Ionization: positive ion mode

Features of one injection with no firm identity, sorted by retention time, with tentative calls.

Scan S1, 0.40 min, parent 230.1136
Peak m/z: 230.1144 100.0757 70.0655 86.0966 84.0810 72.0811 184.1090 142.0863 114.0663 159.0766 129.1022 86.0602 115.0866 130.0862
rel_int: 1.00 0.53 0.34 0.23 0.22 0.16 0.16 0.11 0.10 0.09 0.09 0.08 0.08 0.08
annotation: [C9H16N3O4+ (precursor)] [C5H10NO+ loss of C4H6N2O3] [C4H8N+ loss of C5H8N2O4] [C5H12N+ loss of C4H4N2O4] [C5H10N+ loss of C4H6N2O4] [C4H10N+ loss of C5H6N2O4] [C8H14N3O2+ loss of CH2O2] [C7H12NO2+ loss of C2H4N2O2] [C4H8N3O+ loss of C5H8O3] [C6H11N2O3+ loss of C3H5NO] [C6H13N2O+ loss of C3H3NO3] [C4H8NO+ loss of C5H8N2O3] [C5H11N2O+ loss of C4H5NO3] [C6H12NO2+ loss of C3H4N2O2]
What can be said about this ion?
C9H16N3O4+; most likely C9H15N3O4 as [M+H]+. No structure assigned.

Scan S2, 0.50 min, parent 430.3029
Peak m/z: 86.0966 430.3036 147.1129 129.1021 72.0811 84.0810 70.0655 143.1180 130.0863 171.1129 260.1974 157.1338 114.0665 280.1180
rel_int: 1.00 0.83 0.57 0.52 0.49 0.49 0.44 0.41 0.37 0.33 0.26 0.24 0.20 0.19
annotation: [C5H12N+] [C20H40N5O5+ (precursor)] [C6H15N2O2+] [C6H13N2O+] [C4H10N+] [C5H10N+] [C4H8N+] [C7H15N2O+] [C6H12NO2+] [C8H15N2O2+] [C12H26N3O3+ loss of C8H14N2O2] [C8H17N2O+] [C4H8N3O+] -
Identity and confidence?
[M+H]+ of C20H39N5O5; a weak lead is CCC(C)C(N)C(=O)NC(C(=O)NC(C)C(=O)NC(CCCCN)C(=O)O)C(C)C or something close to it. Class: Polypeptides.

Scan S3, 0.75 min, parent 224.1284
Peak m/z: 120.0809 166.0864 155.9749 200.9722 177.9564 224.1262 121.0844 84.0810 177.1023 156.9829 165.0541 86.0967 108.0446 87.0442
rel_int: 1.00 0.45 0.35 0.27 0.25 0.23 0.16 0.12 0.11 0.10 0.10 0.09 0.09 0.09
annotation: [C8H10N+ loss of C4H8O3] [C9H12NO2+ loss of C3H6O] - - - [C12H18NO3+ (precursor)] - [C5H10N+ loss of C7H8O3] - - [C9H9O3+ loss of C3H9N] [C5H12N+ loss of C7H6O3] [C6H6NO+ loss of C6H12O2] [C4H7O2+ loss of C8H11NO]
What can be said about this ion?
Ion formula probably C12H18NO3+. This spectrum alone may not be enough to confirm it.

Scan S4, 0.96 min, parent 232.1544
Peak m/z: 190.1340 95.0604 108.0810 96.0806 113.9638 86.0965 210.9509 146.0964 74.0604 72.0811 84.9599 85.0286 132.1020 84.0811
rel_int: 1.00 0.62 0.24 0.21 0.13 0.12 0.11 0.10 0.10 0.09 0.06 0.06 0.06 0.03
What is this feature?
Ion formula probably C11H22NO4+. Much of the strong signal is not assigned to this ion.

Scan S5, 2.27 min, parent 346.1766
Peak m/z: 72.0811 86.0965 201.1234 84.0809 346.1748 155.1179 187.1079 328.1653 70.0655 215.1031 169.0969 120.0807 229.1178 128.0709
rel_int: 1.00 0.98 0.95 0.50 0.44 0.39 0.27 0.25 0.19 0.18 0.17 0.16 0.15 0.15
annotation: [C4H10N+] [C5H12N+] [C9H17N2O3+ loss of C9H7NO] [C5H10N+] [C18H24N3O4+ (precursor)] [C8H15N2O+ loss of C10H9NO3] [C8H15N2O3+ loss of C10H9NO] [C18H22N3O3+ loss of H2O] [C4H8N+] [C9H15N2O4+ loss of C9H9N] [C8H13N2O2+ loss of C10H11NO2] [C8H10N+] [C10H17N2O4+ loss of C8H7N] [C6H10NO2+]
What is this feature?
Ion formula probably C18H24N3O4+.
Ranked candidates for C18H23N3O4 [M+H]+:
CC(=O)NC(CCCCNCC(=O)c1c[nH]c2ccccc12)C(=O)O (in silico) (0.16)
none of these (0.84)

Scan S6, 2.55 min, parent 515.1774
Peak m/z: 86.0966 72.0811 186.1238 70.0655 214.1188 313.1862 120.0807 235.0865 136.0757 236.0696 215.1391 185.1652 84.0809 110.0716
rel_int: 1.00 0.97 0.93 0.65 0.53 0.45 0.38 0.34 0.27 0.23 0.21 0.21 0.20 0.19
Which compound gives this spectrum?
Low-mass fragments fit 136.0757 C8H10NO+, 120.0807 C8H10N+, 86.0966 C5H12N+, 84.0809 C5H10N+, 72.0811 C4H10N+, 70.0655 C4H8N+. Tentative formulas, best first: C24H27N4O9+, score 0.25.

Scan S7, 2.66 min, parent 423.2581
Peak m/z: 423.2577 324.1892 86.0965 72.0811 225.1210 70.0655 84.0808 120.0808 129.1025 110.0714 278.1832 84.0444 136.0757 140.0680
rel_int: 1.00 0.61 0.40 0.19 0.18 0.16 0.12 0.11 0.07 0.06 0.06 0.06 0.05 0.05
annotation: [C19H36N4NaO5+ (precursor)] [C14H27N3NaO4+ loss of C5H9NO] [C5H12N+] [C4H10N+] [C9H18N2NaO3+ loss of C10H18N2O2] [C4H8N+] [C5H10N+] [C8H10N+] [C6H13N2O+] [C5H8N3+] [C13H25N3NaO2+ loss of C6H11NO3] [C4H6NO+] [C8H10NO+] [C5H11NNaO2+]
What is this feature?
Ion formula probably C19H36N4NaO5+.

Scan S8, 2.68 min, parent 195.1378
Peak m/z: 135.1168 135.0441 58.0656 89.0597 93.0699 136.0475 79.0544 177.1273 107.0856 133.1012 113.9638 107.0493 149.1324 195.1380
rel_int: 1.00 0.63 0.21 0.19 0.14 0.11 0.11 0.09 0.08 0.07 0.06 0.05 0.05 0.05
annotation: [C10H15+ loss of C2H4O2] - - - [C7H9+ loss of C5H10O2] - [C6H7+ loss of C6H12O2] [C12H17O+ loss of H2O] [C8H11+ loss of C4H8O2] [C10H13+ loss of C2H6O2] - [C7H7O+ loss of C5H12O] [C11H17+ loss of CH2O2] [C12H19O2+ (precursor)]
Which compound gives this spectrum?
C12H19O2+; most likely C12H18O2 as [M+H]+. No structure assigned.
Ranked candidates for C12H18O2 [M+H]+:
C=C(C)C1CC=C(C)C(OC(C)=O)C1 (0.41)
none of these (0.59)

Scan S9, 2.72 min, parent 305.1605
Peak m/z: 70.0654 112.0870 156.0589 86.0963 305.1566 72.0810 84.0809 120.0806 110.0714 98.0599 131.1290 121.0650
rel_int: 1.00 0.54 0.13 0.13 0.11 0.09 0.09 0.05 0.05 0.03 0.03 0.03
annotation: [C4H8N+] [C5H10N3+ loss of C10H11NO3] - [C5H12N+] - [C4H10N+] [C5H10N+] [C8H10N+ loss of C7H11N3O3] [C5H8N3+ loss of C10H13NO3] - - -
Annotation?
Ion formula probably C15H21N4O3+.
Ranked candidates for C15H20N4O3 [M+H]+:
COc1cc(C=CC(=O)NC2CCCN2C(=N)N)ccc1O (in silico) (0.13)
none of these (0.87)

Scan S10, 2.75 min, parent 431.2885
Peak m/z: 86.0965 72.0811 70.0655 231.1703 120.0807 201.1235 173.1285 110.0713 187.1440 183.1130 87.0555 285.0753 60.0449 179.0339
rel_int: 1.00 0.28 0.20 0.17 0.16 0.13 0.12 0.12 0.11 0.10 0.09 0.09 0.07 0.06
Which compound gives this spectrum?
Low-mass fragments fit 173.1285 C8H17N2O2+, 120.0807 C8H10N+, 110.0713 C5H8N3+, 87.0555 C3H7N2O+, 86.0965 C5H12N+, 72.0811 C4H10N+, 70.0655 C4H8N+, 60.0449 C2H6NO+. Tentative formulas, best first: C25H39N2O4+, score 0.08.

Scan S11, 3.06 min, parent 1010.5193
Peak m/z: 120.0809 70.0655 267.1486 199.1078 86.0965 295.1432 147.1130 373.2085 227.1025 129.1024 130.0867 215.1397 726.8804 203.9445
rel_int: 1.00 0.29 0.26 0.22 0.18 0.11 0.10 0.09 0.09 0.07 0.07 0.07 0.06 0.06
annotation: [C8H10N+] [C4H8N+] [C17H19N2O+] [C9H15N2O3+] [C5H12N+] [C18H19N2O2+] [C6H15N2O2+] - [C10H15N2O4+] [C6H13N2O+] [C6H12NO2+] [C10H19N2O3+] - -
Which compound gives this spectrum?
C49H72N9O14+; most likely C49H71N9O14 as [M+H]+. No structure assigned. Class: Carboxylic acids and derivatives.

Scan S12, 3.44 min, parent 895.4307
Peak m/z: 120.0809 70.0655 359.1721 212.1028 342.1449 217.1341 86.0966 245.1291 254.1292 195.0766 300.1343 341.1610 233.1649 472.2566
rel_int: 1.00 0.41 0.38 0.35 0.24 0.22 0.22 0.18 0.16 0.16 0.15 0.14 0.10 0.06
annotation: [C8H10N+] [C4H8N+] - [C9H14N3O3+] - [C13H17N2O+] [C5H12N+] [C14H17N2O2+] [C15H16N3O+] [C9H11N2O3+] [C16H18N3O3+] - [C14H21N2O+] -
Which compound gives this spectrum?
C42H59N10O12+; most likely C42H58N10O12 as [M+H]+. No structure assigned.

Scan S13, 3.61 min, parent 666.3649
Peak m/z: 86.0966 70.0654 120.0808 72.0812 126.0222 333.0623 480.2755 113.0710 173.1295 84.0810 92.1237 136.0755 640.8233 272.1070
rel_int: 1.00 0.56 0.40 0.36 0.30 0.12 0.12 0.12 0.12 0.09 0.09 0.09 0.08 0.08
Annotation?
Low-mass fragments fit 120.0808 C8H10N+, 113.0710 C5H9N2O+, 86.0966 C5H12N+, 84.0810 C5H10N+, 72.0812 C4H10N+, 70.0654 C4H8N+.

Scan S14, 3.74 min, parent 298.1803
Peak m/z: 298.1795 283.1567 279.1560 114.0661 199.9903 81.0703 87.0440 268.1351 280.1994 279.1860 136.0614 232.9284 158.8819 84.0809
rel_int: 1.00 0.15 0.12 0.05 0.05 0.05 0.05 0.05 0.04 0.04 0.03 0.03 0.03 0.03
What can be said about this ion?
Ion formula probably C19H24NO2+.

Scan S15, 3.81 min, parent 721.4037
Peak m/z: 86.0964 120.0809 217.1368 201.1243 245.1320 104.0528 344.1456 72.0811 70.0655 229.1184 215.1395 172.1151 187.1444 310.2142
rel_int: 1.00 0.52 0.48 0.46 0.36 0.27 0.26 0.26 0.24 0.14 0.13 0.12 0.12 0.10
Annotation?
Low-mass fragments fit 120.0809 C8H10N+, 86.0964 C5H12N+, 72.0811 C4H10N+, 70.0655 C4H8N+.
